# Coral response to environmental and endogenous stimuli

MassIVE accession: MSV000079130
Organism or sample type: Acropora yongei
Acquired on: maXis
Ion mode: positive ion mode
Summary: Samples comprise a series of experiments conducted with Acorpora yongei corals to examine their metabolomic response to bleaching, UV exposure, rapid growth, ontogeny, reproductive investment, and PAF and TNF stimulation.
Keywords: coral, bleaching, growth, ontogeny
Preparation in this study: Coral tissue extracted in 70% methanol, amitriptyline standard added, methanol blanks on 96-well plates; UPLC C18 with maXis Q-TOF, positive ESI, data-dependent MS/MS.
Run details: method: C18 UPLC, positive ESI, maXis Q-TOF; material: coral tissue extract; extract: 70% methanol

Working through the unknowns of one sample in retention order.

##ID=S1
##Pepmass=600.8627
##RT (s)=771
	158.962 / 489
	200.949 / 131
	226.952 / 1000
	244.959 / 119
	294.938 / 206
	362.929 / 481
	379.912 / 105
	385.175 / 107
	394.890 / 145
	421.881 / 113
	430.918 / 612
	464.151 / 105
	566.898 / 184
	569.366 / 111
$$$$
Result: Reads as inorganic or metal-containing ion. This scan alone may not settle the call.

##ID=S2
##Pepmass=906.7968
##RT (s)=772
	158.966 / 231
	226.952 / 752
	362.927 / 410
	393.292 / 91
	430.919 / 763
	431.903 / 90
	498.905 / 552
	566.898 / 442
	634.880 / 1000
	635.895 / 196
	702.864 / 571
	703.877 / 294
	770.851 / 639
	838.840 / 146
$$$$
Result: Likely salt cluster ion: C10H15O27S2Na12+. This scan alone may not settle the call.

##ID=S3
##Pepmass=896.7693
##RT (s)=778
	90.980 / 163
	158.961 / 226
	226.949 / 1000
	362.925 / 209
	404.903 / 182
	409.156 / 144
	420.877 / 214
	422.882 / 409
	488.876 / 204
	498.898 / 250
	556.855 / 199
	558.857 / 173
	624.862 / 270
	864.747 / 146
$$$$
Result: Ion formula probably C57H102NO6+. Much of the strong signal is not assigned to this ion.

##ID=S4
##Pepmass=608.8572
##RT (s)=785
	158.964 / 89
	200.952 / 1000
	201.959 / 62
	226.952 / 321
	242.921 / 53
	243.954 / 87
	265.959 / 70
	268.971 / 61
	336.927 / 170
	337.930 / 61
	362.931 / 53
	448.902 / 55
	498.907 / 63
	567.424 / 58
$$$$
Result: Reads as inorganic or metal-containing ion. This scan alone may not settle the call.

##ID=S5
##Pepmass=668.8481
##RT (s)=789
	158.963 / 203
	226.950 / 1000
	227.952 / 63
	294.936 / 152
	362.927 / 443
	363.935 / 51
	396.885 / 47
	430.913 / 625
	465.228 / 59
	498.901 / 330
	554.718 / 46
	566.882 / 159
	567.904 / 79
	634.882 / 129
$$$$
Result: Reads as inorganic or metal-containing ion.

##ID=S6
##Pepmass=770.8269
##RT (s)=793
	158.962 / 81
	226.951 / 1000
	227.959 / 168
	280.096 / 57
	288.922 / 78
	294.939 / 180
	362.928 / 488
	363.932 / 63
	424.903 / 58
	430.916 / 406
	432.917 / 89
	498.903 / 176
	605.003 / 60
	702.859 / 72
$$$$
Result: Likely salt cluster ion: C8H13O23S2Na10+.

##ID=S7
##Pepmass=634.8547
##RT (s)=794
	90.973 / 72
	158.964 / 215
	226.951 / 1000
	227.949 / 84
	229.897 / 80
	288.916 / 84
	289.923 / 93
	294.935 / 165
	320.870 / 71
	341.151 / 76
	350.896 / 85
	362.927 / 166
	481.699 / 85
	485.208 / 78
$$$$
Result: Reads as inorganic or metal-containing ion. This scan alone may not settle the call.
